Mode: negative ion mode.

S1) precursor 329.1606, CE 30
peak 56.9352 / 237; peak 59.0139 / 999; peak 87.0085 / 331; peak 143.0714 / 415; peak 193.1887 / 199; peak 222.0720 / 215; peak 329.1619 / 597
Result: Ion formula C16H25O7-; adduct and structure open. A better scan would help confirm this. Estimated probability 0.93. The spectrum may be mixed. Retention time: 1059 s.
Fragment ions: 59.0139 = C2H3O2-; 87.0085 = C3H3O3-; 143.0714 = C7H11O3-; 329.1619 = C16H25O7- precursor

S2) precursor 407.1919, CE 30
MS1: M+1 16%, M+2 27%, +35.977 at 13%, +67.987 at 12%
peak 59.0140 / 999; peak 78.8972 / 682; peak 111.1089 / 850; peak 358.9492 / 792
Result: Best ion formula, uncertain: C18H31O10-. Much of the strong signal is not assigned to this ion. Retention time: 1058 s.

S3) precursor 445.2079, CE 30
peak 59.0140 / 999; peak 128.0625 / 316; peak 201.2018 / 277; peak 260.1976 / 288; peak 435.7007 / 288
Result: Best ion formula, uncertain: C21H33O10-. A better scan would help confirm this. Estimated probability 0.74. The spectrum may be mixed. Retention time: 1058 s.
Fragment ions: 59.0140 = C2H3O2-; 128.0625 = C10H8-•

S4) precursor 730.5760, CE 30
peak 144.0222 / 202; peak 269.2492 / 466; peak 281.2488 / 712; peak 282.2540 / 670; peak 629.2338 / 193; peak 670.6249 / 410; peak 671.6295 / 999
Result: Best ion formula, uncertain: C41H81NO7P-. A better scan would help confirm this. The spectrum may be mixed. Retention time: 1060 s.

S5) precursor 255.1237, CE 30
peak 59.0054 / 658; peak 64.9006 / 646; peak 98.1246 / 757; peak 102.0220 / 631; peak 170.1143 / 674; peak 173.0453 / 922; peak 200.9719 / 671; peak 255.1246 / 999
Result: Best ion formula, uncertain: C13H19O5-. A better scan would help confirm this. The spectrum may be mixed. Retention time: 1058 s.

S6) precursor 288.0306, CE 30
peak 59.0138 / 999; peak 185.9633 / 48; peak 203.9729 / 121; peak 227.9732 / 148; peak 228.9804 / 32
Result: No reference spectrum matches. Formula candidates: C7H15NO7PS-, score 0.13. The spectrum may be mixed. Retention time: 1059 s.

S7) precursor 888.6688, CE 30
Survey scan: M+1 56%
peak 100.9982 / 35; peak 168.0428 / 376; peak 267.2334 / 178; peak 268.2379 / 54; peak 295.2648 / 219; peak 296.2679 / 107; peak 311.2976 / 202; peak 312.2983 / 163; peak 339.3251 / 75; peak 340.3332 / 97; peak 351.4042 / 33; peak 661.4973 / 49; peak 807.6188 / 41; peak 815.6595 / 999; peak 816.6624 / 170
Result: Best ion formula, uncertain: C49H95NO10P-. Retention time: 1059 s.

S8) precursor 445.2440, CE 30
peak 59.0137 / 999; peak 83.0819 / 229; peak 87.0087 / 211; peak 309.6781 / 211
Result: Best ion formula, uncertain: C22H37O9-. A better scan would help confirm this. Estimated probability 0.74. The spectrum may be mixed. Retention time: 1060 s.
Fragment ions: 59.0137 = C2H3O2-; 87.0087 = C3H3O3-

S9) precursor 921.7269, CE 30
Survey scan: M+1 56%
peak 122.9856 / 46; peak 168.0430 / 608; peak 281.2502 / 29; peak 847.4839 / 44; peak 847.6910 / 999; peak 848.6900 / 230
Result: Tentatively the lipid SM 43:0;O4 (C48H99N2O8P, [M+CH3COO]-). Estimated probability 0.65. Retention time: 1059 s.
Fragment ions: 122.9856 = C2H4O4P-; 168.0430 = C4H11NO4P-; 847.6910 = C47H96N2O8P-

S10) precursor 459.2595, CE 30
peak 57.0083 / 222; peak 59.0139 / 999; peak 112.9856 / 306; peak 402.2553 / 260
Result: Best ion formula, uncertain: C23H39O9-. A better scan would help confirm this. Estimated probability 0.73. The spectrum may be mixed. Retention time: 1058 s.
Fragment ions: 59.0139 = C2H3O2-

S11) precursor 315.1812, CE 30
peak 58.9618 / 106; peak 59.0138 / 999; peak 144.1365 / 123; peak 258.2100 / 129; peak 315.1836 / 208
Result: Best ion formula, uncertain: C16H27O6-. Estimated probability 0.77. The spectrum may be mixed. Retention time: 1058 s.
Fragment ions: 59.0138 = C2H3O2-; 315.1836 = C16H27O6- precursor

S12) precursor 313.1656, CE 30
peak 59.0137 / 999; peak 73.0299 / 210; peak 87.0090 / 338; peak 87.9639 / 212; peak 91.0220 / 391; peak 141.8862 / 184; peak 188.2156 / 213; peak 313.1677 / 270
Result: Best ion formula, uncertain: C16H25O6-. A better scan would help confirm this. Estimated probability 0.85. The spectrum may be mixed. Retention time: 1058 s.
Fragment ions: 59.0137 = C2H3O2-; 73.0299 = C3H5O2-; 87.0090 = C3H3O3-; 313.1677 = C16H25O6- precursor

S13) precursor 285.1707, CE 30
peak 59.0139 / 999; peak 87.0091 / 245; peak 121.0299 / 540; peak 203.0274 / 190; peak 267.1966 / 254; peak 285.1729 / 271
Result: Best ion formula, uncertain: C15H25O5-. Estimated probability 0.57. The spectrum may be mixed. Retention time: 1059 s.
Fragment ions: 59.0139 = C2H3O2-; 87.0091 = C3H3O3-; 121.0299 = C7H5O2-; 285.1729 = C15H25O5- precursor

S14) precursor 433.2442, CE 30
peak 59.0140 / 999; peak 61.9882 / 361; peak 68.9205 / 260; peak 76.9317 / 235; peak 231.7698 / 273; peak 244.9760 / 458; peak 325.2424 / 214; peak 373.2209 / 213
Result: Best ion formula, uncertain: C21H37O9-. This ion alone may not settle the call. Much of the strong signal is not assigned to this ion. The spectrum may be mixed. Retention time: 1060 s.

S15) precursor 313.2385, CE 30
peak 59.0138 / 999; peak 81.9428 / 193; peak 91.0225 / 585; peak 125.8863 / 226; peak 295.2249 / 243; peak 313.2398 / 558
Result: Ion formula C18H33O4-; adduct and structure open. The spectrum may be mixed. Retention time: 1060 s.

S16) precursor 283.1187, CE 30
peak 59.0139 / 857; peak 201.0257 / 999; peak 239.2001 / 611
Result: Best ion formula, uncertain: C14H19O6-. A better scan would help confirm this. The spectrum may be mixed. Retention time: 1059 s.

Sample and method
Sample origin: Caenorhabditis elegans
Mass spectrometer: Thermo Orbitrap ID-X Tribrid
Preparation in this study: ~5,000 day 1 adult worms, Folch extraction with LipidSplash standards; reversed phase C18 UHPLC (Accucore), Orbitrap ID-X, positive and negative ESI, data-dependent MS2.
Material: whole worms (day 1 adults)
Genotype: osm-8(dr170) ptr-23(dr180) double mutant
Medium: NGM plates with OP50, 51 mM NaCl
Method: negative mode lipidomics, C18
Time: day 1 adult
Project: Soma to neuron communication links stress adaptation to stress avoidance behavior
